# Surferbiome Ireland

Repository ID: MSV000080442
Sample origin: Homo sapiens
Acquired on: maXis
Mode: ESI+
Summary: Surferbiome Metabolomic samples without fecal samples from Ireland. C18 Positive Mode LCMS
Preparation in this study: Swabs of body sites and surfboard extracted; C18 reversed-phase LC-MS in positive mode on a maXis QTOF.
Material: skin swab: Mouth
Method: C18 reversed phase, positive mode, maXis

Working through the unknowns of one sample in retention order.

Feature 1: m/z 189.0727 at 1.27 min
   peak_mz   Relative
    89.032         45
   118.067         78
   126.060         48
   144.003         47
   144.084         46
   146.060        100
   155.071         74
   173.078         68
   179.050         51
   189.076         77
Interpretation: Unassigned.

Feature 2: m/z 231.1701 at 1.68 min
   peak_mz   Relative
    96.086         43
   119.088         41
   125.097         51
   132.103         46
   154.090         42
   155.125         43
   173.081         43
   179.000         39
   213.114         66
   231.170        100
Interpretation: Best ion formula, uncertain: C11H23N2O3+. This scan alone may not settle the call. Some main peaks are unassigned, so the spectrum may be mixed.

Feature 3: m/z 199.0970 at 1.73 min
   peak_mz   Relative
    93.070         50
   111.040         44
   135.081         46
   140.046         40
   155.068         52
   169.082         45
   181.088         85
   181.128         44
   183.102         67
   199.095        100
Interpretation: Mass differences fit CH2O2 + H2O to 135.081. Fragments with one fitting formula: 93.070 C7H9+.

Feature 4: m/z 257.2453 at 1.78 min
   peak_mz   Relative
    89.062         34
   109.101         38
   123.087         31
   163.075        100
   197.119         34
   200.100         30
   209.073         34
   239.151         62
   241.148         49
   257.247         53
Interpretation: Unknown.

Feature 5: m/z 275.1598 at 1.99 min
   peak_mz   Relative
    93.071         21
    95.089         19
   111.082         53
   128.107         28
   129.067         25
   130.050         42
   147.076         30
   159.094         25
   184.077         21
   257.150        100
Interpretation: Fragments with one fitting formula: 147.076 C5H11N2O3+, 130.050 C5H8NO3+.

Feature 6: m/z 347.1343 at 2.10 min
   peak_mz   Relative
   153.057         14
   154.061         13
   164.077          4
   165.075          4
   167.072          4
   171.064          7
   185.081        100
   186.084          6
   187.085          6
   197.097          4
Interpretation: Ion C15H23O9+, likely [M+H]+ of C15H22O9; structure open.
Annotated peaks: 165.075 C6H13O5+; 185.081 C9H13O4+; 197.097 C14H13O+

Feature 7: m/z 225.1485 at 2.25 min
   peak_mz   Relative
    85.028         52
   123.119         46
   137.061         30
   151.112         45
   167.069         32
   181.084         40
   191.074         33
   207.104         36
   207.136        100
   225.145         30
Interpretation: Composition C13H21O3+; not identified further. This scan alone may not settle the call. Some main peaks are unassigned, so the spectrum may be mixed.

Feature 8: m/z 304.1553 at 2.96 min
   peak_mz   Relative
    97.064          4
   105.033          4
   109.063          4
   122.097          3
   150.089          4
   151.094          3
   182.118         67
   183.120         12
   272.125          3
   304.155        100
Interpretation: [M+H]+ of C17H21NO4; best candidate, uncertain: Cocaine, COC(=O)C1C(OC(=O)c2ccccc2)CC2CCC1N2C. Likely class: Benzene and substituted derivatives.
Ranked candidates for C17H21NO4 [M+H]+: Cocaine, COC(=O)C1C(OC(=O)c2ccccc2)CC2CCC1N2C 0.56; CCOC(=O)C1C2CCC(CC1OC(=O)c1ccccc1)N2 0.22; COC(=O)C1CC(OC(=O)c2ccccc2)C2CCC1N2C 0.06; none of these 0.16
Annotated peaks: 105.033 C7H5O+; 122.097 C8H12N+; 182.118 C10H16NO2+; 304.155 C17H22NO4+ precursor

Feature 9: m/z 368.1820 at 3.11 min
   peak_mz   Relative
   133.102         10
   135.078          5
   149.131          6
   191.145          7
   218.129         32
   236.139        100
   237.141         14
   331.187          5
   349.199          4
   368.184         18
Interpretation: Ion C17H26N3O6+, likely [M+H]+ of C17H25N3O6; structure open. Likely class: Pyrimidine nucleosides.
Ranked candidates for C17H25N3O6 [M+H]+: CCCCCC(O)c1cnc2ccn(C3OC(CO)C(O)C3O)c(=O)n12 (in silico) 0.15; none of these 0.85
Annotated peaks: 133.102 C10H13+; 218.129 C12H16N3O+; 236.139 C12H18N3O2+; 368.184 C17H26N3O6+ precursor

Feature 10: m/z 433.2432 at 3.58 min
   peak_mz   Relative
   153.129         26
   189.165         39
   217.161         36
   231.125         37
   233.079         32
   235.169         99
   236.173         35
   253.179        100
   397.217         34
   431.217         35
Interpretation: Mass differences fit C6H12O6 to 253.179.

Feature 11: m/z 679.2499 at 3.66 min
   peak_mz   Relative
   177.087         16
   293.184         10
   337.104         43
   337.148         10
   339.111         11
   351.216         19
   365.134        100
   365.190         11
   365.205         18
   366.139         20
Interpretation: Not annotated.

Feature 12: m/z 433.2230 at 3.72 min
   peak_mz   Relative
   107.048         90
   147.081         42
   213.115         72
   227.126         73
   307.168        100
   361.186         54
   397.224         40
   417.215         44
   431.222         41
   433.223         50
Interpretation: Composition C24H33O7+; not identified further. This scan alone may not settle the call.

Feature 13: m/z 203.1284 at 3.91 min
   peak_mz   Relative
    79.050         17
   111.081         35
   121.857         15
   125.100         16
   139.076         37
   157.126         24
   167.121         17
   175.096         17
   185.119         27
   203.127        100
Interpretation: Composition C10H19O4+; not identified further.

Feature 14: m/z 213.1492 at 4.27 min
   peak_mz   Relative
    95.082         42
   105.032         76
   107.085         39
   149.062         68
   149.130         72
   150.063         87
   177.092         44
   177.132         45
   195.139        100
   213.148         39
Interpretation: Composition C12H21O3+; not identified further. Some main peaks are unassigned, so the spectrum may be mixed.

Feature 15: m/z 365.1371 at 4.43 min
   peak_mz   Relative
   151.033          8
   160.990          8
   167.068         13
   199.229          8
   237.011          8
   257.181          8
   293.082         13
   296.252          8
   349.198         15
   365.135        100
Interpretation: Composition C20H22NaO5+; not identified further. Another ion of the same compound would help confirm this.

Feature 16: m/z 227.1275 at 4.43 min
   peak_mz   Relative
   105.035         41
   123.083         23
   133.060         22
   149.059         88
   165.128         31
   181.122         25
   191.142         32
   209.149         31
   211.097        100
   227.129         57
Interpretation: Best ion formula, uncertain: C12H19O4+.

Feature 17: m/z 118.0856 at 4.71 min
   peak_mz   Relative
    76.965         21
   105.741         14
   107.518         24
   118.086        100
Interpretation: Best ion formula, uncertain: C5H12NO2+. This scan alone may not settle the call.

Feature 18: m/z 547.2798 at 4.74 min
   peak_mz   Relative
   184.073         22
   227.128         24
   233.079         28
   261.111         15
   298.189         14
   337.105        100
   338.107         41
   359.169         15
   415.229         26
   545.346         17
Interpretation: Unassigned.

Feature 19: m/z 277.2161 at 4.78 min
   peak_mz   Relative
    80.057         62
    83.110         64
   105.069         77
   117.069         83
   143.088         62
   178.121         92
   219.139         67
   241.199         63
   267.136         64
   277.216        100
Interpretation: Best ion formula, uncertain: C18H29O2+. Some main peaks are unassigned, so the spectrum may be mixed.

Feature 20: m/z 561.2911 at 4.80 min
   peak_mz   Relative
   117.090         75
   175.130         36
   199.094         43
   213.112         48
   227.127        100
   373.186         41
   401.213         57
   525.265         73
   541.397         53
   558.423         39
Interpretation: No confident match or formula.

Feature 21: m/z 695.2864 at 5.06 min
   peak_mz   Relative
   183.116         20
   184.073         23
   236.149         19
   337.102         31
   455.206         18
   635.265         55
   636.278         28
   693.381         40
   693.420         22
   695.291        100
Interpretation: Mass differences fit C2H4O2 to 635.265.

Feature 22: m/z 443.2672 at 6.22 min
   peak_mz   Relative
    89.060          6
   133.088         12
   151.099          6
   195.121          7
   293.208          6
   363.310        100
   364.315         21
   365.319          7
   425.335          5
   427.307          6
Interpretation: Mass differences fit SO3 to 363.310. Fragments with one fitting formula: 89.060 C4H9O2+.

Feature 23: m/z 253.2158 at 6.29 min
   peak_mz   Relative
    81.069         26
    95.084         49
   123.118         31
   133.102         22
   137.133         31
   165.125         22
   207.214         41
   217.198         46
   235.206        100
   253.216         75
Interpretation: Best ion formula, uncertain: C16H29O2+.

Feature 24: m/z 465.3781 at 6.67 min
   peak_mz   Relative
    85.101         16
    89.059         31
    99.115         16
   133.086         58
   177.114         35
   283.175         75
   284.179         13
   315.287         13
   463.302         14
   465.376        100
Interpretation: Fragments with one fitting formula: 89.059 C4H9O2+, 85.101 C6H13+. Often a marker: 89.059 (polyethylene glycol unit); isomers are possible.

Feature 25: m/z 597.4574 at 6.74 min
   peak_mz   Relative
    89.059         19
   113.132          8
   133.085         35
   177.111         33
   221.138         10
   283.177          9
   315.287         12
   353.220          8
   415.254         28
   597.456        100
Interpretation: Ion C31H65O10+, likely [M+H]+ of C31H64O10; structure open. Likely class: Organooxygen compounds.
Ranked candidates for C31H64O10 [M+H]+: CCCCCCCCCCCCCOCCOCCOCCOCCOCCOCCOCCOCCOCCO 0.35; CCCCCCCCCCC(C)COCCOCCOCCOCCOCCOCCOCCOCCOCCO 0.04; CC(C)CCCCCCCCCCOCCOCCOCCOCCOCCOCCOCCOCCOCCO 0.04; CCCCCCCC(CCCCC)OCCOCCOCCOCCOCCOCCOCCOCCOCCO 0.03; none of these 0.54
Annotated peaks: 89.059 C4H9O2+; 113.132 C8H17+; 133.085 C6H13O3+; 177.111 C8H17O4+; 221.138 C10H21O5+; 415.254 C18H39O10+; 597.456 C31H65O10+ precursor

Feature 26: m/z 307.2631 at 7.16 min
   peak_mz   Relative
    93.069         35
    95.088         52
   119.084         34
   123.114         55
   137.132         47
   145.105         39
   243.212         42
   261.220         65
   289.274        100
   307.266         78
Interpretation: Mass differences fit C2H6O to 261.220. Fragments with one fitting formula: 137.132 C10H17+.

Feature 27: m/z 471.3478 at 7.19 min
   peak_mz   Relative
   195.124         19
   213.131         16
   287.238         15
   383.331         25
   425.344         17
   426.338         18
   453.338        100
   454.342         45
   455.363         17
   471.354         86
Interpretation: Mass differences fit H2O to 453.338.

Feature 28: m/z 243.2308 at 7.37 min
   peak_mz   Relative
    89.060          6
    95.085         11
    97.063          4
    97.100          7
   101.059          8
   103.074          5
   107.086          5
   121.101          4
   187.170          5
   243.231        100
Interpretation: Composition C15H31O2+; not identified further. This scan alone may not settle the call.

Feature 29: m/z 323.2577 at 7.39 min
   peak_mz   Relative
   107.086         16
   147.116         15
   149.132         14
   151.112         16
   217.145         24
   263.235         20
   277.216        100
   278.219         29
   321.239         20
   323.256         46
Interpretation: Best ion formula, uncertain: C20H35O3+.
Annotated peaks: 107.086 C8H11+; 147.116 C11H15+; 149.132 C11H17+; 151.112 C10H15O+; 263.235 C18H31O+ loss of C2H4O2; 277.216 C18H29O2+ loss of C2H6O; 323.256 C20H35O3+ precursor

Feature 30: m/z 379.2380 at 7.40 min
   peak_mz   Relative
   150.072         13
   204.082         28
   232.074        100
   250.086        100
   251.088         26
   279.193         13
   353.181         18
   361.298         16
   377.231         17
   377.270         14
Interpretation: Composition C24H31N2O2+; not identified further. Some main peaks are unassigned, so the spectrum may be mixed.

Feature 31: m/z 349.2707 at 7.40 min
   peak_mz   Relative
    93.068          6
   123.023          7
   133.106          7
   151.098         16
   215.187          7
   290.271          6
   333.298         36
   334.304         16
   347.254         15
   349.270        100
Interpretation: Unassigned.

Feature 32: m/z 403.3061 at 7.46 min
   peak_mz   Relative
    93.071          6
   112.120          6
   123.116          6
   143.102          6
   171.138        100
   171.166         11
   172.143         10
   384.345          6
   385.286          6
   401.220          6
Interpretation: Ion C22H43O6+, likely [M+H]+ of C22H42O6; structure open.
Ranked candidates for C22H42O6 [M+H]+: Triethylene glycol bis(2-ethylhexanoate), CCCCC(CC)C(=O)OCCOCCOCCOC(=O)C(CC)CCCC 0.15; none of these 0.85
Annotated peaks: 93.071 C7H9+; 171.138 C10H19O2+

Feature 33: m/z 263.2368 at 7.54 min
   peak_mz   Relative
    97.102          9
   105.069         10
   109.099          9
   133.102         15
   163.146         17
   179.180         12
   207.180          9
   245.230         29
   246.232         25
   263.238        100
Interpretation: Composition C18H31O+; not identified further.

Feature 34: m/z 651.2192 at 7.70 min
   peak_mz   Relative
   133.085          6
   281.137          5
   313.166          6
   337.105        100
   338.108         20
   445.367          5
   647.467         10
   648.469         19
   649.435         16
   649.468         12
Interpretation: Best ion formula, uncertain: C36H36NaO10+. This scan alone may not settle the call.
Annotated peaks: 313.166 C16H25O6+; 337.105 C18H18NaO5+
